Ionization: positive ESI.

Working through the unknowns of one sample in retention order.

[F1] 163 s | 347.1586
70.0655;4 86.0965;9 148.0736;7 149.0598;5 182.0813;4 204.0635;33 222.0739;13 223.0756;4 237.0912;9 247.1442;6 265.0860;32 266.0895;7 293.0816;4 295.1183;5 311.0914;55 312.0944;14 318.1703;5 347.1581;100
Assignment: Best ion formula, uncertain: C16H24N2NaO5+. This scan alone may not settle the call.

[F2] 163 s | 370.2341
55.0548;6 [C4H7+] 70.0655;3 83.0857;16 [C6H11+] 86.0966;7 [C5H12N+] 126.0917;100 [C7H12NO+] 127.0949;8 136.0762;3 164.0708;11 [C9H10NO2+] 165.0550;7 [C9H9O3+] 182.0817;17 [C9H12NO3+ loss of C9H20N2O2] 183.0657;6 [C9H11O4+ loss of C9H21N3O] 200.0925;5 [C9H14NO4+ loss of C9H18N2O] 208.0974;4 [C11H14NO3+ loss of C7H18N2O2] 325.1759;12 [C16H25N2O5+ loss of C2H7N]
Assignment: Best ion formula, uncertain: C18H32N3O5+. Another ion of the same compound would help confirm this. Confidence 0.67.

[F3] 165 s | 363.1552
70.0654;10 [C4H8N+] 84.0808;9 [C5H10N+] 86.0966;13 [C5H12N+] 97.0651;10 [C6H9O+] 110.0715;11 120.0810;8 [C8H10N+] 124.0873;14 136.0761;8 [C8H10NO+] 152.0708;58 [C8H10NO2+] 166.0864;53 [C9H12NO2+ loss of C9H11NO4] 194.0818;95 [C10H12NO3+ loss of C8H11NO3] 195.0853;10 265.0860;28 [C17H13O3+ loss of CH10N2O3] 303.1336;10 [C16H19N2O4+ loss of C2H4O2] 306.0428;10 311.0914;100 312.0948;12 363.1561;9 [C18H23N2O6+ precursor]
Assignment: Best ion formula, uncertain: C18H23N2O6+. Confidence 0.59.

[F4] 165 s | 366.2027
60.0448;7 [C2H6NO+] 84.0810;4 86.0965;14 [C5H12N+] 87.0554;13 [C3H7N2O+] 120.0810;51 [C8H10N+] 121.0844;3 132.1022;5 [C6H14NO2+] 136.0762;5 [C8H10NO+] 144.0812;5 [C10H10N+] 162.0914;19 [C10H12NO+] 164.0706;8 [C9H10NO2+] 173.1288;13 [C8H17N2O2+ loss of C10H11NO3] 182.0816;7 [C9H12NO3+ loss of C9H16N2O2] 207.1131;100 [C11H15N2O2+ loss of C7H13NO3] 208.1167;14 235.1080;15 [C12H15N2O3+ loss of C6H13NO2] 239.1031;4 [C11H15N2O4+ loss of C7H13NO] 267.1127;12 [C16H15N2O2+ loss of C2H13NO3]
Assignment: C18H28N3O5+; most likely C18H27N3O5 as [M+H]+. No structure assigned. Confidence 0.97.
Possible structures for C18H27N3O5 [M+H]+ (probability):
20% Ser-Phe-Leu, CC(C)CC(NC(=O)C(Cc1ccccc1)NC(=O)C(N)CO)C(=O)O
14% Ser-Phe-Ile, CCC(C)C(NC(=O)C(Cc1ccccc1)NC(=O)C(N)CO)C(=O)O
66% other

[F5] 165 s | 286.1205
55.0547;30 [C4H7+] 70.0655;11 [C4H8N+] 82.0653;37 [C5H8N+] 84.0809;9 [C5H10N+] 86.0965;10 [C5H12N+] 100.0758;17 [C5H10NO+ loss of C9H11ClO2] 101.0598;45 [C5H9O2+ loss of C9H12ClNO] 105.0700;13 [C8H9+ loss of C6H12ClNO3] 168.0575;41 [C9H11ClN+ loss of C5H10O3] 170.0546;9 187.1234;12 214.0634;27 [C10H13ClNO2+ loss of C4H8O] 250.0994;60 [C14H17ClNO+ loss of 2 H2O] 252.0964;11 268.1099;100 [C14H19ClNO2+ loss of H2O] 269.1133;12 270.1067;17 286.1206;88 [C14H21ClNO3+ precursor]
Assignment: C14H21ClNO3+; most likely C14H20ClNO3 as [M+H]+. No structure assigned. Confidence 0.81.

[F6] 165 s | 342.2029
59.0496;10 [C3H7O+] 70.0655;13 [C4H8N+] 72.0811;89 [C4H10N+] 84.0446;9 [C4H6NO+] 84.0810;9 [C5H10N+] 86.0965;100 [C5H12N+] 112.1123;13 [C7H14N+] 118.0864;62 [C5H12NO2+] 126.0916;13 [C7H12NO+] 130.1230;34 [C7H16NO+] 132.1023;45 [C6H14NO2+] 164.0704;9 [C9H10NO2+ loss of C7H18N2O3] 182.0817;8 [C9H12NO3+ loss of C7H16N2O2] 183.1134;23 [C9H15N2O2+ loss of C7H13NO3] 185.1288;25 [C9H17N2O2+ loss of C7H11NO3] 185.1653;40 [C10H21N2O+ loss of C6H7NO4] 197.1290;29 [C10H17N2O2+ loss of C6H11NO3] 213.1604;9 [C11H21N2O2+ loss of C5H7NO3]
Assignment: Best ion formula, uncertain: C16H28N3O5+. Another ion of the same compound would help confirm this. Confidence 0.84.

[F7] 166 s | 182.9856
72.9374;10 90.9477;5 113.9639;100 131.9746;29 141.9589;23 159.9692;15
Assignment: Likely inorganic or metal-containing ion. Confidence 0.80.

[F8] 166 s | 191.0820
59.0497;1 [C3H7O+ loss of C7H4N2O] 83.0858;2 105.9631;2 107.0855;1 [C8H11+ loss of C2N2O2] 110.0089;1 116.9664;1 118.0653;1 [C8H8N+ loss of C2H3NO2] 128.0196;7 131.0859;1 133.0650;2 [C9H9O+ loss of CH2N2O] 133.1016;2 139.9826;1 145.0763;5 [C9H9N2+ loss of CH2O2] 146.0604;11 [C9H8NO+ loss of CH3NO] 167.9776;2 173.0712;9 [C10H9N2O+ loss of H2O] 174.0746;1 191.0819;100 [C10H11N2O2+ precursor]
Assignment: Best ion formula, uncertain: C10H11N2O2+. Confidence 0.52.

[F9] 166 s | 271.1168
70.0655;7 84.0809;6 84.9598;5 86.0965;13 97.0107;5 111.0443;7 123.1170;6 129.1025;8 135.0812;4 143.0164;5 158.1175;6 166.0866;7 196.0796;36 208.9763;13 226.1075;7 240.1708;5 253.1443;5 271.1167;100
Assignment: Low-mass fragments fit 166.0866 C9H12NO2+, 129.1025 C6H13N2O+, 123.1170 C9H15+, 111.0443 C6H7O2+, 86.0965 C5H12N+, 84.0809 C5H10N+, 70.0655 C4H8N+.

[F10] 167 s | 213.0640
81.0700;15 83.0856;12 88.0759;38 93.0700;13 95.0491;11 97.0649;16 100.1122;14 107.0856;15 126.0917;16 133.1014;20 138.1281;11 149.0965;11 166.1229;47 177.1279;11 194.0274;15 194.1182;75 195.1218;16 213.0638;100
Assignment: Low-mass fragments fit 97.0649 C6H9O+, 95.0491 C6H7O+, 93.0700 C7H9+, 88.0759 C4H10NO+, 81.0700 C6H9+.

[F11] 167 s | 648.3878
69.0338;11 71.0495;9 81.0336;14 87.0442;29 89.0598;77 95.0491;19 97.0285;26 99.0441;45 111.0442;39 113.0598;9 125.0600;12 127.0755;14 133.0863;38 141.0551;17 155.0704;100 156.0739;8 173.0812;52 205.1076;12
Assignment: Low-mass fragments fit 173.0812 C8H13O4+, 155.0704 C8H11O3+, 141.0551 C7H9O3+, 133.0863 C6H13O3+, 127.0755 C7H11O2+, 125.0600 C7H9O2+, 113.0598 C6H9O2+, 111.0442 C6H7O2+, 99.0441 C5H7O2+, 97.0285 C5H5O2+, 95.0491 C6H7O+, 89.0598 C4H9O2+, 87.0442 C4H7O2+, 81.0336 C5H5O+, 71.0495 C4H7O+, 69.0338 C4H5O+. Candidate ion formulas, none certain: C32H59NO10P+ (97% of fragment height).

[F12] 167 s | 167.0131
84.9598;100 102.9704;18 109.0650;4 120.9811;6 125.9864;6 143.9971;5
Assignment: Likely inorganic or metal-containing ion. Confidence 0.80.

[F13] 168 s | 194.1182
55.0548;13 [C4H7+ loss of C7H9NO2] 81.0701;13 [C6H9+ loss of C5H7NO2] 89.0598;28 124.1124;18 [C8H14N+ loss of C3H2O2] 126.9722;12 131.9512;12 133.1015;24 [C10H13+ loss of CH3NO2] 135.0443;26 [C8H7O2+ loss of C3H9N] 135.1174;17 [C10H15+ loss of CHNO2] 137.0967;11 [C9H13O+ loss of C2H3NO] 138.1280;22 [C9H16N+ loss of C2O2] 149.0599;13 [C9H9O2+ loss of C2H7N] 149.9616;15 152.1073;15 [C9H14NO+ loss of C2H2O] 166.1226;29 [C10H16NO+ loss of CO] 170.9733;13 172.9777;13 194.1182;100 [C11H16NO2+ precursor]
Assignment: Best ion formula, uncertain: C11H16NO2+. This scan alone may not settle the call. Confidence 0.89.

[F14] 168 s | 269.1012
59.0496;1 [C3H7O+] 69.0703;1 [C5H9+] 81.0701;2 [C6H9+ loss of C6H5N4NaO2] 93.0700;1 [C7H9+ loss of C5H5N4NaO2] 95.0857;1 [C7H11+ loss of C5H3N4NaO2] 101.0598;1 [C5H9O2+ loss of C7H5N4Na] 107.0857;1 [C8H11+ loss of C4H3N4NaO2] 135.0808;3 [C9H11O+ loss of C3H3N4NaO] 146.0605;2 [C9H8NO+ loss of C3H6N3NaO] 150.0915;2 [C9H12NO+ loss of C3H2N3NaO] 179.1070;2 196.0796;2 209.0688;8 [C11H10N2NaO+ loss of CH4N2O] 226.0948;4 [C11H13N3NaO+ loss of HNCO] 250.0533;2 251.0565;1 252.0743;4 [C12H11N3NaO2+ loss of NH3] 269.1010;100 [C12H14N4NaO2+ precursor]
Assignment: Best ion formula, uncertain: C12H14N4NaO2+. Confidence 0.57.

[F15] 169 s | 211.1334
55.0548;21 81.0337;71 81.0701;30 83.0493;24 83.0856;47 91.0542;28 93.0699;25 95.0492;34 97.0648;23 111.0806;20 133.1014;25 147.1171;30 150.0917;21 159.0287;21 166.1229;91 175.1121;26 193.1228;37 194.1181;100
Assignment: Mass differences fit H2O to 193.1228, 2 H2O to 175.1121, CH2O2 + H2O to 147.1171. Low-mass fragments fit 166.1229 C10H16NO+, 150.0917 C9H12NO+, 147.1171 C11H15+, 133.1014 C10H13+, 111.0806 C7H11O+, 97.0648 C6H9O+, 95.0492 C6H7O+, 93.0699 C7H9+, 91.0542 C7H7+, 83.0856 C6H11+, 83.0493 C5H7O+, 81.0701 C6H9+, 81.0337 C5H5O+, 55.0548 C4H7+.
